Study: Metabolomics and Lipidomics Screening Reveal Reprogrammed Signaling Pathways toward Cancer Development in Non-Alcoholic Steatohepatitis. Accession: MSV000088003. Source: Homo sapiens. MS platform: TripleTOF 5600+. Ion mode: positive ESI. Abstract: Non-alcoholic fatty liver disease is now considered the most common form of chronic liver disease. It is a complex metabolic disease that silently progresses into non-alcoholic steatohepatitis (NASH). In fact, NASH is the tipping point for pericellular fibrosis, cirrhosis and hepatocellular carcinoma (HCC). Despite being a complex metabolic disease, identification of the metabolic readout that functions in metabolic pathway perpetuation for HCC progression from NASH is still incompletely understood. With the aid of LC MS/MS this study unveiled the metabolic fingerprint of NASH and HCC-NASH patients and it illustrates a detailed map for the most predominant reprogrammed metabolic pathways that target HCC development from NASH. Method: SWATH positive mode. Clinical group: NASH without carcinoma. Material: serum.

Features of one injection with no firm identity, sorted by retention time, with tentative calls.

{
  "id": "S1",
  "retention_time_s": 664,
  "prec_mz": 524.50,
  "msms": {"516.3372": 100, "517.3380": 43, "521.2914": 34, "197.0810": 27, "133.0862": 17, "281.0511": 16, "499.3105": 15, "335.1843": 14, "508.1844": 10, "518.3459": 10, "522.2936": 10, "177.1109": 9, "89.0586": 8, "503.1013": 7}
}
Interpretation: Likely siloxane background ion. A better scan would help confirm this.

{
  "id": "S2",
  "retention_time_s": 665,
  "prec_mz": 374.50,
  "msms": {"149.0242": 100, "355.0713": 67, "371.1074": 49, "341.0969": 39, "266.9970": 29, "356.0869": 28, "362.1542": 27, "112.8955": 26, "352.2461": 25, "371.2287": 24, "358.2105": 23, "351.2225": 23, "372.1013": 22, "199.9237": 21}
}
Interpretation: Likely siloxane background ion. A better scan would help confirm this.

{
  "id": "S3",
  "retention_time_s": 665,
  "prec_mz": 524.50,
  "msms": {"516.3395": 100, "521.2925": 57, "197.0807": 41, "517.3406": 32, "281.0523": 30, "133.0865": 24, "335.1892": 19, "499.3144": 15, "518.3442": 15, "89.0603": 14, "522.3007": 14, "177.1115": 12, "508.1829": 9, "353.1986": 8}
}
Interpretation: Likely siloxane background ion. A better scan would help confirm this.

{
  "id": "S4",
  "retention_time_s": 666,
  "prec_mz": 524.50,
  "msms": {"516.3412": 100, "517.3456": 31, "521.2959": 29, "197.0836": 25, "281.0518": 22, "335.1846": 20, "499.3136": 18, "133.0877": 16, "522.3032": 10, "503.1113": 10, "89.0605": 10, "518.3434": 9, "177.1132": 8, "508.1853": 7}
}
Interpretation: Likely siloxane background ion. A better scan would help confirm this.

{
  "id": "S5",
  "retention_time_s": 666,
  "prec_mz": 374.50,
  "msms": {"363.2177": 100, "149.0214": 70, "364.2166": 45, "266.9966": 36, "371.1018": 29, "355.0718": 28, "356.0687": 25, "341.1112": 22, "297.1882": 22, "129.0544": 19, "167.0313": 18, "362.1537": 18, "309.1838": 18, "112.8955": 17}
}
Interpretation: Likely siloxane background ion. A better scan would help confirm this.

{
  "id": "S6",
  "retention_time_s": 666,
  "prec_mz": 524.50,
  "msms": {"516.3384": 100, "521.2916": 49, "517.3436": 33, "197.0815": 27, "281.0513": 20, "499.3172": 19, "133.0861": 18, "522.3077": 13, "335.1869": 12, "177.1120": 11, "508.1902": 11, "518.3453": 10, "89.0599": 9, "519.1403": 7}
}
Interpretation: Likely siloxane background ion. A better scan would help confirm this.

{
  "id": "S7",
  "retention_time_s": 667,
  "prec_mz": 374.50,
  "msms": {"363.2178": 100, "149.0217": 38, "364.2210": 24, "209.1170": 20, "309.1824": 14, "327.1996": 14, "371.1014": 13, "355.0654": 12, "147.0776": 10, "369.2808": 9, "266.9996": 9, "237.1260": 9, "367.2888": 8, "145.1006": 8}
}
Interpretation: Likely siloxane background ion. A better scan would help confirm this.

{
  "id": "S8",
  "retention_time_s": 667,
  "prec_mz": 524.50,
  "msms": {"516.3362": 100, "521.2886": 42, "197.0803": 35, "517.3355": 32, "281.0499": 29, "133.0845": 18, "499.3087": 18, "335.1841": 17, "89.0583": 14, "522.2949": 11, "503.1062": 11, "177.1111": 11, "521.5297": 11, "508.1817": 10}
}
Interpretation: Likely siloxane background ion. A better scan would help confirm this.

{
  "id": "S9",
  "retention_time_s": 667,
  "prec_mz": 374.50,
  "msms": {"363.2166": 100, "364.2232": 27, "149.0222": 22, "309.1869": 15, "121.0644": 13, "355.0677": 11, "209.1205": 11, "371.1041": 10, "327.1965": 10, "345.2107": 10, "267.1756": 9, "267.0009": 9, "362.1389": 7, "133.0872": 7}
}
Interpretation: Likely siloxane background ion. A better scan would help confirm this.

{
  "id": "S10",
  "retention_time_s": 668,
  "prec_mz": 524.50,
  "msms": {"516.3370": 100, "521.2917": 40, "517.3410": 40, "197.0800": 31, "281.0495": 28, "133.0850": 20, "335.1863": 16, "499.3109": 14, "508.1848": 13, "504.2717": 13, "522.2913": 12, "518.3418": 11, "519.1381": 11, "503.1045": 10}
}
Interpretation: Likely siloxane background ion. A better scan would help confirm this.

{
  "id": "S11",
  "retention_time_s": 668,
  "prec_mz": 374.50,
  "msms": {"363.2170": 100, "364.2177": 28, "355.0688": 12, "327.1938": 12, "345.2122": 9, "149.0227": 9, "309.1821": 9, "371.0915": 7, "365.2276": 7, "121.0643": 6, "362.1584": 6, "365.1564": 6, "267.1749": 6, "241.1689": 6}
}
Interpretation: Likely siloxane background ion. A better scan would help confirm this.

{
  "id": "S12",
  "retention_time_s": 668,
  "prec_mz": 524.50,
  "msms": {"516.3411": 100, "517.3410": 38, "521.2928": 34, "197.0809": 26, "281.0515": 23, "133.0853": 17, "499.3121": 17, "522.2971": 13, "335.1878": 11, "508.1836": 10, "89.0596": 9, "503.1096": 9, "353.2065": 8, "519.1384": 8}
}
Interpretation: Likely siloxane background ion. A better scan would help confirm this.

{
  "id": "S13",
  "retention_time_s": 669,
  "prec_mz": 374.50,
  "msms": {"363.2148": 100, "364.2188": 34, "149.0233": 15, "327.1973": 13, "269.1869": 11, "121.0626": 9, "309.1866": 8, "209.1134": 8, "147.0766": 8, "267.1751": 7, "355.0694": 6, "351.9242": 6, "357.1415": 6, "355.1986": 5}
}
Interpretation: Likely siloxane background ion. A better scan would help confirm this.

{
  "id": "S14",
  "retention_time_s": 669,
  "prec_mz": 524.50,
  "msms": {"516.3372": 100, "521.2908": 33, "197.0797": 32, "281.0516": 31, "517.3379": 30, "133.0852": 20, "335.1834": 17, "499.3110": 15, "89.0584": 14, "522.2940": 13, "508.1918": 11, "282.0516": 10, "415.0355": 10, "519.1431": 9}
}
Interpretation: Likely siloxane background ion. A better scan would help confirm this.

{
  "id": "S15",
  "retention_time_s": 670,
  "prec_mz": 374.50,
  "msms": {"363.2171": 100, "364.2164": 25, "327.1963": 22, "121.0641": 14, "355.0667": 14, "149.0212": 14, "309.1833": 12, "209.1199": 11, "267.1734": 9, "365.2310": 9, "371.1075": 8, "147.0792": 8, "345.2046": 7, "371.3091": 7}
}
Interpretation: Likely siloxane background ion. A better scan would help confirm this.

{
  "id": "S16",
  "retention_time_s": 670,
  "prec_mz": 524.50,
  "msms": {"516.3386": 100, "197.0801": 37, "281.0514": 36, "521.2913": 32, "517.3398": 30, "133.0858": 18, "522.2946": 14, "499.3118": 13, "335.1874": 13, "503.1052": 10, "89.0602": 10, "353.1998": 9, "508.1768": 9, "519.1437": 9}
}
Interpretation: Likely siloxane background ion. A better scan would help confirm this.

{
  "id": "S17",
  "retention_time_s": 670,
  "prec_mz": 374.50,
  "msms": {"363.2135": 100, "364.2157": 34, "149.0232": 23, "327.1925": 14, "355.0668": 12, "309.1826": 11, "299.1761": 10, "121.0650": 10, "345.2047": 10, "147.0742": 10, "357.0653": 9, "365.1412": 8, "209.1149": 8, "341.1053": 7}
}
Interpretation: Likely siloxane background ion. A better scan would help confirm this.

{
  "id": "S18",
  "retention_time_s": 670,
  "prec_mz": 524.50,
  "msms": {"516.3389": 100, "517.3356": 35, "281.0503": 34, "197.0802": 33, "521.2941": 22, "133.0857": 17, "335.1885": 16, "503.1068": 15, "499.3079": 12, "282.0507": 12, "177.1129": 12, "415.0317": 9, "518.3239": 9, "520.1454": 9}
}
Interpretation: Likely siloxane background ion. A better scan would help confirm this.

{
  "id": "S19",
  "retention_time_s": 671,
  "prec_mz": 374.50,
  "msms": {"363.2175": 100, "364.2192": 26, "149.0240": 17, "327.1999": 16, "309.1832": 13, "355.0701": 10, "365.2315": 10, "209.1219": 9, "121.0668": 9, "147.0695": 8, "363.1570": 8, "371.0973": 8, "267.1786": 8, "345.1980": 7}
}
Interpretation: Likely siloxane background ion. A better scan would help confirm this.

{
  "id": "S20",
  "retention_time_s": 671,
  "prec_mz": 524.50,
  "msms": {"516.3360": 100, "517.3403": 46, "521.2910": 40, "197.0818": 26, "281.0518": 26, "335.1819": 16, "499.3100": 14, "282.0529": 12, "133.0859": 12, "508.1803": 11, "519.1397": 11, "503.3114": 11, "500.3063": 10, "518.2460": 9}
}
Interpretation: Likely siloxane background ion. A better scan would help confirm this.

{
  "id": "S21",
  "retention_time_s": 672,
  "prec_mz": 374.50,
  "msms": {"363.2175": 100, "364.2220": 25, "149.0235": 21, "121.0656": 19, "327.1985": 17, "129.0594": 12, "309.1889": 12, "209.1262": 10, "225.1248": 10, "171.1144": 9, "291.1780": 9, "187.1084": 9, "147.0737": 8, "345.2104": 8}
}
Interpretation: Likely siloxane background ion. A better scan would help confirm this.

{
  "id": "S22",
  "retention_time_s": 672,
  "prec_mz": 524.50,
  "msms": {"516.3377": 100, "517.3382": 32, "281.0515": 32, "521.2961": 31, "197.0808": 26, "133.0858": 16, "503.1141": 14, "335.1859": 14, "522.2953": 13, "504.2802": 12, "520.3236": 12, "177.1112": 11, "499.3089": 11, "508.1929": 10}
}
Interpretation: Likely siloxane background ion. A better scan would help confirm this.

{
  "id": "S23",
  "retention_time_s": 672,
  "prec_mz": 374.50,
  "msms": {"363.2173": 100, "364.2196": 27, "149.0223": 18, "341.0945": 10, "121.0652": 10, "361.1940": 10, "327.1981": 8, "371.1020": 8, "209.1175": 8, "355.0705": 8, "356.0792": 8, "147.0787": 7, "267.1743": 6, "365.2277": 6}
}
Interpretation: Likely siloxane background ion. A better scan would help confirm this.

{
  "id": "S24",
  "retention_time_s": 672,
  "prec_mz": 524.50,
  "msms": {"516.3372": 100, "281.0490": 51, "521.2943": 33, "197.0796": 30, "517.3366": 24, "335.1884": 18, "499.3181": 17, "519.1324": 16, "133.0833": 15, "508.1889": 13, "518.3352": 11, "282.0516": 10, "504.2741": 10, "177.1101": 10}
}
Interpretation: Likely siloxane background ion. A better scan would help confirm this.

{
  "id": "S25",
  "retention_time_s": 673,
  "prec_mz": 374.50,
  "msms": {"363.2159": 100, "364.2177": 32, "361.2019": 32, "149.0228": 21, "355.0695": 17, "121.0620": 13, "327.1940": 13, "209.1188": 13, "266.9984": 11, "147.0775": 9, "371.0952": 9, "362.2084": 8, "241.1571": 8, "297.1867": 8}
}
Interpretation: Likely siloxane background ion. A better scan would help confirm this.

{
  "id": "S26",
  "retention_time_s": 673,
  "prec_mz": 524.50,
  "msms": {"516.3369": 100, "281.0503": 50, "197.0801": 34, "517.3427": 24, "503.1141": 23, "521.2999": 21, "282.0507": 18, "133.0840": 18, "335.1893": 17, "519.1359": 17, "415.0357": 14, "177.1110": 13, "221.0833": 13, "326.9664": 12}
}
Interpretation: Likely siloxane background ion. A better scan would help confirm this.

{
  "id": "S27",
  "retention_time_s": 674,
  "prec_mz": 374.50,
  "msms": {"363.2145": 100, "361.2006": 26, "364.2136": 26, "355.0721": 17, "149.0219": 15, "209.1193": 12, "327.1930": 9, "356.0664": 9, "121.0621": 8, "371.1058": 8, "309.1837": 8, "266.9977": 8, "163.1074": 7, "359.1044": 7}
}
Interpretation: Likely siloxane background ion. A better scan would help confirm this.

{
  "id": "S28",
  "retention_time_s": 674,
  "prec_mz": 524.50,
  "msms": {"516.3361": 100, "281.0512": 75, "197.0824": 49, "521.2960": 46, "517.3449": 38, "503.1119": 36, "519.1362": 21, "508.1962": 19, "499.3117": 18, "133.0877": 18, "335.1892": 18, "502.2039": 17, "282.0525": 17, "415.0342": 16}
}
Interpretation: Likely siloxane background ion. A better scan would help confirm this.

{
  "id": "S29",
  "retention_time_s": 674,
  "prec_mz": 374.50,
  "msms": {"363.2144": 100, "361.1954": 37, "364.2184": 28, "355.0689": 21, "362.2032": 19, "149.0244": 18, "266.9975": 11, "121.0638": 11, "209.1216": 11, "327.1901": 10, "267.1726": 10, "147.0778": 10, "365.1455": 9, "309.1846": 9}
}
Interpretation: Likely siloxane background ion. A better scan would help confirm this.
